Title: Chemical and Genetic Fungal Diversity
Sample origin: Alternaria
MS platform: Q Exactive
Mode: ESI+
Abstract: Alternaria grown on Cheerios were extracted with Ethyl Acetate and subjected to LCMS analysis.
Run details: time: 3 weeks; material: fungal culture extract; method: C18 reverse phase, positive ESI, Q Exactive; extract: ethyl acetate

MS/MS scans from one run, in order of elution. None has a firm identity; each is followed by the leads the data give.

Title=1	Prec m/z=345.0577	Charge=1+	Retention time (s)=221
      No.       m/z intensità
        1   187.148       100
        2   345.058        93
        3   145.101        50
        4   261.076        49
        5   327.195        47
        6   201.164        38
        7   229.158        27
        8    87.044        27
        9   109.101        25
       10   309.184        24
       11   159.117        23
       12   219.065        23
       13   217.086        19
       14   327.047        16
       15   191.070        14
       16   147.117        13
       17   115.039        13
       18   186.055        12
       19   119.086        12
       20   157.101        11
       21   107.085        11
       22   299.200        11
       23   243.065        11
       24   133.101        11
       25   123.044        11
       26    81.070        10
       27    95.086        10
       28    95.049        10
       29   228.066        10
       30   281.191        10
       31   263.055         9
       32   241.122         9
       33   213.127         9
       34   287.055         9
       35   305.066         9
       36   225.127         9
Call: Losses from the precursor: H2O to 327.047. Tentative composition C15H14NaO8+. A better scan would help confirm this.

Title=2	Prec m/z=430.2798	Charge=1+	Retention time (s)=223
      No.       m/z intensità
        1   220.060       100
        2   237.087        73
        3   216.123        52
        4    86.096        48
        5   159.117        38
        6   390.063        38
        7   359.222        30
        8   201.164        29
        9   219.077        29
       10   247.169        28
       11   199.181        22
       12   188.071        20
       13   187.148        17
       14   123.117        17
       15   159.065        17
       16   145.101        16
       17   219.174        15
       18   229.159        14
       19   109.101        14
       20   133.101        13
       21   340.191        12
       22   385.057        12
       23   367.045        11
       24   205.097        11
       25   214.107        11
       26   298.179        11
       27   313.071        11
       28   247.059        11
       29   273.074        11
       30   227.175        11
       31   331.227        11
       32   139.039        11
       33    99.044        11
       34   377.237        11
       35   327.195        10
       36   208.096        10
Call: Tentative composition C22H40NO7+. A better scan would help confirm this. Confidence 0.75.

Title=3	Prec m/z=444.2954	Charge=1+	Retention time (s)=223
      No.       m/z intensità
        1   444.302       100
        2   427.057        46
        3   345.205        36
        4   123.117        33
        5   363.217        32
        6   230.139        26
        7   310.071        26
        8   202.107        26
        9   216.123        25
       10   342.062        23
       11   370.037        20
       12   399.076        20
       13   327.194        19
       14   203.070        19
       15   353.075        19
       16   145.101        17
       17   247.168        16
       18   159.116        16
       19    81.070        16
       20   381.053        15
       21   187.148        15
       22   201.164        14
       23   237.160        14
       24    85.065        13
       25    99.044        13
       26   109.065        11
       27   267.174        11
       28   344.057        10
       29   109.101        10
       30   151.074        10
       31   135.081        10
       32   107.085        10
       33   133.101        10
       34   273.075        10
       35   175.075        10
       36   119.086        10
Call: By mass alone: 159.116 C12H15+, 145.101 C11H13+, 123.117 C9H15+.

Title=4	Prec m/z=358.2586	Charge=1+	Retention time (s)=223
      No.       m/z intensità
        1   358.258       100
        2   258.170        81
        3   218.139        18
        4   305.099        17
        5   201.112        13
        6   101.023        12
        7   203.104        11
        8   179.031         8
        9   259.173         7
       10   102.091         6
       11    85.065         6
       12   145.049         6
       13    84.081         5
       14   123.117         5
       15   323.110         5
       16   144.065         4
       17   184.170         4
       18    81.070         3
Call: Tentative composition C19H36NO5+. Confidence 0.59.
Structure candidates for C19H35NO5 [M+H]+, most likely first: CCC(CC)(C(=O)OC)C(=O)OCCN1C(C)(C)CC(O)CC1(C)C 11%; CCCCOC(=O)CCC(=O)OCCN1C(C)(C)CC(O)CC1(C)C (in silico) 8%; other 81%

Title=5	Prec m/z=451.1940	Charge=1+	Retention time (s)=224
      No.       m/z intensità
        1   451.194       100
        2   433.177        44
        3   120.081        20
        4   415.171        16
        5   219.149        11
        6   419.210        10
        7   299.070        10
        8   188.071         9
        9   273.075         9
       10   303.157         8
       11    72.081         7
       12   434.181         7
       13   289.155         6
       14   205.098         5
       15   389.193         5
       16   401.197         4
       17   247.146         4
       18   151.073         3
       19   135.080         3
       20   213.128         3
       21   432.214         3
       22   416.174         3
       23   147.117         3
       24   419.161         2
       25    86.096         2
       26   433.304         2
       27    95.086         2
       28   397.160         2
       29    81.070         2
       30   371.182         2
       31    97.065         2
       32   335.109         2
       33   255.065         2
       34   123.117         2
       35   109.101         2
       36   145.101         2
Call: By mass alone: 135.080 C9H11O+, 120.081 C8H10N+, 72.081 C4H10N+. Often a marker: 120.081 (phenylalanine immonium); isomers are possible.

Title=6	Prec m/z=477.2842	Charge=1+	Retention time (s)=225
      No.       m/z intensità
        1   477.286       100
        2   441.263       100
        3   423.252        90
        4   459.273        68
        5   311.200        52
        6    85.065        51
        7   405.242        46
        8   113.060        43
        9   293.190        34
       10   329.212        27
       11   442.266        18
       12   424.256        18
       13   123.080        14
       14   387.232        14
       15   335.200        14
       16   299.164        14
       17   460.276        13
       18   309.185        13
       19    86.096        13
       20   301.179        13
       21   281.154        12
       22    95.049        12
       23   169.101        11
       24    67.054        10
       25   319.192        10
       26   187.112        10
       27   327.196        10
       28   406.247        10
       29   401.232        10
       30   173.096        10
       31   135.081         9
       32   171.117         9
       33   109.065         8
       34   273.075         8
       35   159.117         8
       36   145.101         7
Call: Losses from the precursor: H2O to 459.273, 2 H2O to 441.263, 3 H2O to 423.252. By mass alone: 123.080 C8H11O+, 113.060 C6H9O2+, 85.065 C5H9O+.

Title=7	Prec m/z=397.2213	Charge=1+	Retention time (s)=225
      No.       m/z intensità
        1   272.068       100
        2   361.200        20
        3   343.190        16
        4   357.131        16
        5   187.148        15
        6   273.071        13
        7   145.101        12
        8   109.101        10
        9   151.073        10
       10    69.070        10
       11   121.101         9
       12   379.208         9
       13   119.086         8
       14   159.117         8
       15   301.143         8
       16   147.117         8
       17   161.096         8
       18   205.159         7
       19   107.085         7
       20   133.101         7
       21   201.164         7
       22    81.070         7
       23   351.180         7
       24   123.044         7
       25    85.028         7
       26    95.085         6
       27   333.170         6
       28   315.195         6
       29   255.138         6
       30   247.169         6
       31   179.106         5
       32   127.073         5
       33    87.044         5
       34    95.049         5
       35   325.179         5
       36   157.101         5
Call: Losses from the precursor: 2 H2O to 361.200, 3 H2O to 343.190. Tentative composition C21H33O7+. Some main peaks are unassigned, so the spectrum may be mixed.

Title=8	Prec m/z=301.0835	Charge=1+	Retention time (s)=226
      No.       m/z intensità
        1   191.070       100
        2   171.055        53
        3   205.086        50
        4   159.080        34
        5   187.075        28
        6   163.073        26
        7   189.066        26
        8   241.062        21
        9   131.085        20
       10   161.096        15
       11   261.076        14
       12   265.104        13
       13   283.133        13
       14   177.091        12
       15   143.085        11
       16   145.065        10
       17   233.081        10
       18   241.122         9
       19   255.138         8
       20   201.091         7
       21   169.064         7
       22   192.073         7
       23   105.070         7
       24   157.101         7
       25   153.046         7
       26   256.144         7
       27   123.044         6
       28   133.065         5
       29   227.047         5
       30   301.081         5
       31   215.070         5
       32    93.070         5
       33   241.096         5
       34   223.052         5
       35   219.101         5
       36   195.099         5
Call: Losses from the precursor: C2H4O2 to 241.062. By mass alone: 143.085 C11H11+, 131.085 C10H11+, 105.070 C8H9+.

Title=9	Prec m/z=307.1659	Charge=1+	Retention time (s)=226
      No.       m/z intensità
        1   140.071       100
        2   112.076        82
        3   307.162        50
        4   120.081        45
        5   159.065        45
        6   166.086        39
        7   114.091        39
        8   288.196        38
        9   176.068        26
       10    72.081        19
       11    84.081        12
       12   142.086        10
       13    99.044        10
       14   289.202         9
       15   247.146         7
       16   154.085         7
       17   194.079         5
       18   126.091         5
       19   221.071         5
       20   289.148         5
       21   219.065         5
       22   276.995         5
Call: By mass alone: 140.071 C7H10NO2+, 120.081 C8H10N+, 112.076 C6H10NO+. Often a marker: 120.081 (phenylalanine immonium); isomers are possible.

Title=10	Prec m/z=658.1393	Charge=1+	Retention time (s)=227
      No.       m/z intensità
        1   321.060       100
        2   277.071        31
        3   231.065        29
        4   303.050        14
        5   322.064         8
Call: Tentative composition C30H28NO16+. Another ion of the same compound would help confirm this. Confidence 0.86.

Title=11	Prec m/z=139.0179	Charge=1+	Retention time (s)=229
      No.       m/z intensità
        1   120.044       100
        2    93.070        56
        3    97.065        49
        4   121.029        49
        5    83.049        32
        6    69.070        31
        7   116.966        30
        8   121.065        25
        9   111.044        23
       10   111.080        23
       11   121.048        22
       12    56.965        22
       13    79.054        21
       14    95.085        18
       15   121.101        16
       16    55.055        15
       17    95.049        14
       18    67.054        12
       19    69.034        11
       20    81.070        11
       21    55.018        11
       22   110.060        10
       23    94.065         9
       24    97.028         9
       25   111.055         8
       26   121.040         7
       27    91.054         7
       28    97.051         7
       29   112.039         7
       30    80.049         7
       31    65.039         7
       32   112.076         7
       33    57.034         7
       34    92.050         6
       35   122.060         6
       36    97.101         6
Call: Likely calcium adduct ion: CaC4H7N2O+. A better scan would help confirm this. Confidence 0.77.

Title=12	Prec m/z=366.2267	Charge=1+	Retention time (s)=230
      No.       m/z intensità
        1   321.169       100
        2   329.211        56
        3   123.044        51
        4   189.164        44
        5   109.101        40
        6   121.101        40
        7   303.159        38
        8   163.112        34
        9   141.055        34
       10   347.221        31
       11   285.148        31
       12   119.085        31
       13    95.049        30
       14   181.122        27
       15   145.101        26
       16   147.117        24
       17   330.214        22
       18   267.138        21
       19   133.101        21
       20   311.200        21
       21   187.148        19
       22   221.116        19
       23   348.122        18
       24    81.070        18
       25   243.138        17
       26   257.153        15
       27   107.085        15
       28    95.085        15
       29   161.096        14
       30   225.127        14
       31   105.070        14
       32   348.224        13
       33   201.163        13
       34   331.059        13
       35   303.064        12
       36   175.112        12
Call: Losses from the precursor: C2H7N to 321.169. Ion C20H32NO5+, likely [M+NH4]+ of C20H28O5; structure open. Confidence 0.77.

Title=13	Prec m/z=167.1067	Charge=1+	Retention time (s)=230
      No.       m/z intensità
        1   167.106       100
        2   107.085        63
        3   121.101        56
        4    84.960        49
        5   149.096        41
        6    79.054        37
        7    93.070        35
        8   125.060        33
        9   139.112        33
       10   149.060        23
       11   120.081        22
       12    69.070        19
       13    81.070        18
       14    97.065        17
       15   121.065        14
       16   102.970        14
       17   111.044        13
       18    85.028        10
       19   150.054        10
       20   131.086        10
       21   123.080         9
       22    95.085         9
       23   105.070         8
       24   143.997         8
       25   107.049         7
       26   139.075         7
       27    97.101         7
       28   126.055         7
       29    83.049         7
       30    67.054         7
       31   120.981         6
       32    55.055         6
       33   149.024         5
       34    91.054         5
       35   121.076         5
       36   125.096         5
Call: Losses from the precursor: H2O to 149.096, CO to 139.112, C3H6 to 125.060, C2H4O2 to 107.085. By mass alone: 149.096 C10H13O+, 107.085 C8H11+, 79.054 C6H7+.

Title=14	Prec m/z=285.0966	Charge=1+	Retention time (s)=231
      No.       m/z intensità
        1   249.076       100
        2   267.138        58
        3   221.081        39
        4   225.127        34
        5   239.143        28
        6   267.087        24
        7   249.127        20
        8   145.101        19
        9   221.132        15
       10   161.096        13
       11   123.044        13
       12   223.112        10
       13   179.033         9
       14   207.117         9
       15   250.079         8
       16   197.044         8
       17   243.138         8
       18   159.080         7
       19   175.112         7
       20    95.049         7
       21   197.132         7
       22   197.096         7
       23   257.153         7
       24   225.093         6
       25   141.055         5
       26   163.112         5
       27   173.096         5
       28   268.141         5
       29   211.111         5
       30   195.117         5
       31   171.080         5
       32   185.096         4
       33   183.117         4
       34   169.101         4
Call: Losses from the precursor: H2O to 267.087, 2 H2O to 249.076, CH2O2 + H2O to 221.081, C6H10O5 to 123.044. Ion C13H17O7+, likely [M+H]+ of C13H16O7; structure open. Confidence 0.85.

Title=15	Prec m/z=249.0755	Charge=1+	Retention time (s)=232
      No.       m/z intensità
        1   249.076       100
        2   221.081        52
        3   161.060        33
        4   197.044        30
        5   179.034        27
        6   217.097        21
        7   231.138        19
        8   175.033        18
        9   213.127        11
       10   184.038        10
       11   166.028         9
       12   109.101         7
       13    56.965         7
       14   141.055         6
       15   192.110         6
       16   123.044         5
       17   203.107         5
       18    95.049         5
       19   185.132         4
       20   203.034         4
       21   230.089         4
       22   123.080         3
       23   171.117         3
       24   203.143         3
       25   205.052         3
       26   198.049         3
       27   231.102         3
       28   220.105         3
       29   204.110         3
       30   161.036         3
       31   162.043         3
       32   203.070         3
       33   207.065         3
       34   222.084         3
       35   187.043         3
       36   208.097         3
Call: Losses from the precursor: CO to 221.081. Tentative composition C13H13O5+. A better scan would help confirm this. Confidence 0.88.
